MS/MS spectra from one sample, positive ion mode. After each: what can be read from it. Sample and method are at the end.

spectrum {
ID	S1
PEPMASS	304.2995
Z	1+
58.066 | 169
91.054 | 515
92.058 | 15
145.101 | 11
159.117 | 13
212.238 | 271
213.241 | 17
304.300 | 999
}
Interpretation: Tentatively Benzododecinium, CCCCCCCCCCCC[N+](C)(C)Cc1ccccc1 or a related isomer (C21H38N, [M]+). Class: Benzene and substituted derivatives. (p = 0.70). Eluted at 4.3 min.
Ranked candidates for C21H38N [M]+: Benzododecinium, CCCCCCCCCCCC[N+](C)(C)Cc1ccccc1: 70%; other: 30%
Peaks: m/z 304.300 C21H38N+ (precursor); m/z 212.238 C14H30N+ loss of C7H8; m/z 91.054 C7H7+; m/z 58.066 C3H8N+

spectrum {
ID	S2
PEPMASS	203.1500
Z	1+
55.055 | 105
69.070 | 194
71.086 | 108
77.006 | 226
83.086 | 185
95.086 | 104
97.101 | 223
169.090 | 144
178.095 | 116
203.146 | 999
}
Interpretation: Low-mass fragments fit 97.101 C7H13+, 95.086 C7H11+. Eluted at 4.3 min.

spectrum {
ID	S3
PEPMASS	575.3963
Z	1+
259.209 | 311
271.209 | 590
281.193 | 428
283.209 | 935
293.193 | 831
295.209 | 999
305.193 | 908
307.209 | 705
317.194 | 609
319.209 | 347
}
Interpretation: No confident match or formula. Eluted at 4.4 min.

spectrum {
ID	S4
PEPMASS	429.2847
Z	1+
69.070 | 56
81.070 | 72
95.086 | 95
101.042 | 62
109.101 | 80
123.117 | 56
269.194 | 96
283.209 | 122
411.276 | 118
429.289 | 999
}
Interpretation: Low-mass fragments fit 123.117 C9H15+, 109.101 C8H13+, 95.086 C7H11+, 81.070 C6H9+, 69.070 C5H9+. Eluted at 4.3 min.

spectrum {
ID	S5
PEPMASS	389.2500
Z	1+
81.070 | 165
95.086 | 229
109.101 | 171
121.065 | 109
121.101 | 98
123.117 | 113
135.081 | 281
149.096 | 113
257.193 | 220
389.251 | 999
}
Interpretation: Low-mass fragments fit 149.096 C10H13O+, 123.117 C9H15+, 121.101 C9H13+, 109.101 C8H13+, 95.086 C7H11+, 81.070 C6H9+. Tentative formulas, best first: C24H37O2S+ (score 0.31, explains 91%). Eluted at 4.3 min.

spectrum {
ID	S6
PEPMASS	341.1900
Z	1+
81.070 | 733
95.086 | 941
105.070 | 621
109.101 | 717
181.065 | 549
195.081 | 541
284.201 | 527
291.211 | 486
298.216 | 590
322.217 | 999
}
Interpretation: Low-mass fragments fit 109.101 C8H13+, 105.070 C8H9+, 95.086 C7H11+, 81.070 C6H9+. Eluted at 4.3 min.

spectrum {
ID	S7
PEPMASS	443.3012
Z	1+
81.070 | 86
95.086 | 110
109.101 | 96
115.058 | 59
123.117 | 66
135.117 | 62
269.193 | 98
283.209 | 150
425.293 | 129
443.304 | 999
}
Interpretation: Tentative formulas, best first: C25H47O2S2+ (score 0.52, explains 100%). If C25H47O2S2+: main product ions: 425.293 C25H45OS2+, 283.209 C17H31OS+, 269.193 C16H29OS+, 135.117 C10H15+, 123.117 C9H15+, 115.058 C6H11S+, 109.101 C8H13+, 95.086 C7H11+, 81.070 C6H9+. Eluted at 4.3 min.

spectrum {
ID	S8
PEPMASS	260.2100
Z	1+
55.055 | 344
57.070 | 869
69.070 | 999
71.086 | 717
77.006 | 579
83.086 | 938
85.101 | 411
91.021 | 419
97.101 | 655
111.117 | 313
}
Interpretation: Low-mass fragments fit 111.117 C8H15+, 97.101 C7H13+, 85.101 C6H13+, 83.086 C6H11+, 71.086 C5H11+, 69.070 C5H9+, 57.070 C4H9+, 55.055 C4H7+. Eluted at 4.3 min.

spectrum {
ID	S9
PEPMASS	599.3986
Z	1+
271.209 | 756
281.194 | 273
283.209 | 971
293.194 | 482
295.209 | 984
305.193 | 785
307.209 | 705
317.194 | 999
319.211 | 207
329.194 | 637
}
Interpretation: No annotation. Eluted at 4.3 min.

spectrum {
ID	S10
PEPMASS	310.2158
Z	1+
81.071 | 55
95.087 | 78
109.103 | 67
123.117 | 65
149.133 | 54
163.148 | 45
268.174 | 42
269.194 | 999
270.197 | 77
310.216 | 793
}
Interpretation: Low-mass fragments fit 149.133 C11H17+, 123.117 C9H15+. Eluted at 4.3 min.

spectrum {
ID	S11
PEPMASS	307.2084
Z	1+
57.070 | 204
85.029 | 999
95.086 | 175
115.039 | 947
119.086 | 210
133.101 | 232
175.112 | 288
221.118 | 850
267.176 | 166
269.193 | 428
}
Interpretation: Best ion formula, uncertain: C19H31OS+. Much of the strong signal is not assigned to this ion. Eluted at 4.4 min.

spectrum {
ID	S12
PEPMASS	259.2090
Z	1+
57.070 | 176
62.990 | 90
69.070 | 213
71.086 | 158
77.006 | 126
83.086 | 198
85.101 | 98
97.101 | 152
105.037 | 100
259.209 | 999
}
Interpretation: Best ion formula, uncertain: C15H31OS+. (p = 0.59). Eluted at 4.4 min.
Ranked candidates for C15H30OS [M+H]+: 1-sulfinylpentadecane, CCCCCCCCCCCCCCC=S=O: 10%; other: 90%
Peaks: m/z 259.209 C15H31OS+ (precursor); m/z 105.037 C4H9OS+; m/z 97.101 C7H13+; m/z 85.101 C6H13+; m/z 83.086 C6H11+; m/z 77.006 C2H5OS+; m/z 71.086 C5H11+; m/z 69.070 C5H9+; m/z 62.990 CH3OS+; m/z 57.070 C4H9+

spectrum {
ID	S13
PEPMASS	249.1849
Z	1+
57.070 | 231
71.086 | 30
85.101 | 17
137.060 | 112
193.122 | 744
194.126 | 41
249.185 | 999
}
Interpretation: Likely 3',5'-Bis(tert-butyl)-4'-hydroxyacetophenone, CC(=O)c1cc(C(C)(C)C)c(O)c(C(C)(C)C)c1 (C16H24O2, [M+H]+). (p = 0.76). Eluted at 4.4 min.
Ranked candidates for C16H24O2 [M+H]+: 3',5'-Bis(tert-butyl)-4'-hydroxyacetophenone, CC(=O)c1cc(C(C)(C)C)c(O)c(C(C)(C)C)c1: 76%; 1-(3,5-ditert-butyl-2-hydroxyphenyl)ethanone, CC(=O)c1cc(C(C)(C)C)cc(C(C)(C)C)c1O: 3%; 7-tert-butyl-2,2,8-trimethyl-3,4-dihydrochromen-6-ol, Cc1c2c(cc(O)c1C(C)(C)C)CCC(C)(C)O2: 3%; other: 18%
Peaks: m/z 249.185 C16H25O2+ (precursor); m/z 193.122 C12H17O2+ from *c1cc(C(C)=O)cc(C(C)(C)C)c1O; m/z 137.060 C8H9O2+; m/z 57.070 C4H9+ from *C(C)(C)C

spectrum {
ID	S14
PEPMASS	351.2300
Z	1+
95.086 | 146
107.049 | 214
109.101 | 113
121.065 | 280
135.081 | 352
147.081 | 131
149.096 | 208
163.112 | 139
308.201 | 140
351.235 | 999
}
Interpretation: Best ion formula, uncertain: C24H31O2+. This scan alone may not settle the call. (p = 0.76). Eluted at 4.3 min.
Peaks: m/z 351.235 C24H31O2+ (precursor); m/z 163.112 C11H15O+; m/z 149.096 C10H13O+; m/z 147.081 C10H11O+; m/z 135.081 C9H11O+; m/z 121.065 C8H9O+; m/z 109.101 C8H13+; m/z 107.049 C7H7O+; m/z 95.086 C7H11+

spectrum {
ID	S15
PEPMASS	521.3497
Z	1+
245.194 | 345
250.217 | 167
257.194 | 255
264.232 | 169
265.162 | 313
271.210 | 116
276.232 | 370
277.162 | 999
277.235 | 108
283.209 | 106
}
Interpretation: Unassigned. Eluted at 4.3 min.

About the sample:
Source given for the study: environmental samples
Instrument: Q Exactive
Preparation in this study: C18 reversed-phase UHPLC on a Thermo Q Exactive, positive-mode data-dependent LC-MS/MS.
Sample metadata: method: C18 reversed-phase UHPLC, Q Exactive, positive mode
Study: EMP 500 Metabolomics
